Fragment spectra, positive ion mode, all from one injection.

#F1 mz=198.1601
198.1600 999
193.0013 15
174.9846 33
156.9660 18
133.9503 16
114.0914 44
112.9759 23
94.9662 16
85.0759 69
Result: Small ions: 114.0914 C6H12NO+, 85.0759 C4H9N2+. Retention time: 1.0 min.

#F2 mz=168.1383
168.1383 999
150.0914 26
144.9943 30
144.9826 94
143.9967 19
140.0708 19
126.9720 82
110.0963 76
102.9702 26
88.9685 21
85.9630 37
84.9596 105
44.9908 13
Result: Ion formula probably C10H18NO+. This scan alone may not settle the call. Retention time: 1.5 min.

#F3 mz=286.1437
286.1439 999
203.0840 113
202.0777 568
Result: Ion formula probably C17H20NO3+. Retention time: 1.4 min.

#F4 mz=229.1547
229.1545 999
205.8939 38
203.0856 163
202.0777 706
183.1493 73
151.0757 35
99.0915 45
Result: Ion formula probably C11H21N2O3+. The call may need more than this one scan. Retention time: 1.4 min.

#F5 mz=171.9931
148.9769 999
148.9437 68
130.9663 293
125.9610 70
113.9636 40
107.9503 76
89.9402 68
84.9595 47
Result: Likely inorganic or metal-containing ion. Retention time: 1.1 min.

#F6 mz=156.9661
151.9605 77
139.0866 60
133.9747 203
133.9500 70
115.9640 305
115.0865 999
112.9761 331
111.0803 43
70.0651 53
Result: Likely inorganic or metal-containing ion. This scan alone may not settle the call. Retention time: 1.2 min.

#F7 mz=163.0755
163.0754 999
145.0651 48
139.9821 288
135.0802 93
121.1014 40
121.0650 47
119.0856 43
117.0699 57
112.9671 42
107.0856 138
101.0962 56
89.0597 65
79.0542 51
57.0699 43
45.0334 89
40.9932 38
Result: Ion C10H11O2+, likely [M+H]+ of C10H10O2; structure open. Retention time: 1.8 min.

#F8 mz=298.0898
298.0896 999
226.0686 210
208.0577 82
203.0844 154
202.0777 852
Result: The ion is C11H17NNaO7+. Another ion of the same compound would help confirm this. Retention time: 1.7 min.

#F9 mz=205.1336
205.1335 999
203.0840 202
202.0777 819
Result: Ion formula probably C12H17N2O+. Retention time: 1.1 min.

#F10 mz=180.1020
180.1021 999 precursor
174.9850 34
162.0996 13
162.0916 27 C10H12NO+ loss of H2O
152.0709 14 C8H10NO2+ loss of C2H4
120.0809 32 C8H10N+ loss of C2H4O2
107.0735 13 C7H9N+•
97.9911 11
97.1014 13 C7H13+ loss of C3HNO2
47.9385 15
Result: Ion C10H14NO2+, likely [M+H]+ of C10H13NO2; structure open. Retention time: 1.0 min.
Possible structures for C10H13NO2 [M+H]+ (probability): CC(=O)C=C1NC2CCCC2C1=O, p=0.13 | 2-(2-ethyl-3-methyl-4-pyridinyl)acetic acid, CCc1nccc(CC(=O)O)c1C, p=0.03 | other, p=0.84

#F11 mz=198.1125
198.1125 999 precursor
180.1019 261 C10H14NO2+ loss of H2O
179.0206 15
174.9850 53
174.9760 17
152.1069 26 C9H14NO+ loss of CH2O2
140.0705 107 C7H10NO2+ loss of C3H6O
113.9645 17
112.9762 65
110.0964 91 C7H12N+ loss of C3H4O3
107.0862 21 C8H11+ loss of C2H5NO3
96.0807 162 C6H10N+
65.9721 15
44.9480 14
Result: Ion C10H16NO3+, likely [M+H]+ of C10H15NO3; structure open. Retention time: 1.8 min.

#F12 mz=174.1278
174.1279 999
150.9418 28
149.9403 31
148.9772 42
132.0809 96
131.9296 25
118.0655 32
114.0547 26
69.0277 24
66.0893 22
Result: Ion C12H16N+, likely [M+H]+ of C12H15N; structure open. Retention time: 1.0 min.

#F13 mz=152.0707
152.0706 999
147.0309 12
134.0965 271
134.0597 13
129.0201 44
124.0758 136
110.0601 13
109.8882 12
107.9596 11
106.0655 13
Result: Ion formula probably C8H10NO2+. This scan alone may not settle the call. Retention time: 1.3 min.

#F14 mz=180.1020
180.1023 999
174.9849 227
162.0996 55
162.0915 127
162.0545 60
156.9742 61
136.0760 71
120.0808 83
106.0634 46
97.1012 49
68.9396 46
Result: Ion C10H14NO2+, likely [M+H]+ of C10H13NO2; structure open. Retention time: 1.5 min.

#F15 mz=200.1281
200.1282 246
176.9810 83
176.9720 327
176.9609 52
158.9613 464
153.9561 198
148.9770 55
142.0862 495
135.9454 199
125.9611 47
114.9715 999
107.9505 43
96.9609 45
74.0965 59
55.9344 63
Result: Ion formula probably C10H18NO3+. The call may need more than this one scan. Some main peaks are unassigned, so the spectrum may be mixed. Retention time: 1.6 min.

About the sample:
Listed for the study as a whole: Synechococcus, environmental samples
Instrument: Orbitrap Exploris 480
Study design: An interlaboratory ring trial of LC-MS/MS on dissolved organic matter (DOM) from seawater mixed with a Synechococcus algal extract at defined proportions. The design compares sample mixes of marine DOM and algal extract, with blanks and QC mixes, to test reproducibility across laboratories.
Sample metadata: method: Pos mode, MS2, Orbitrap Exploris 480, C18; material: algal extract only
Dataset: DOM Interlab Ring Trial LCMS - Lab 26
Keywords: LCMS, DOM, Algal, Interlab
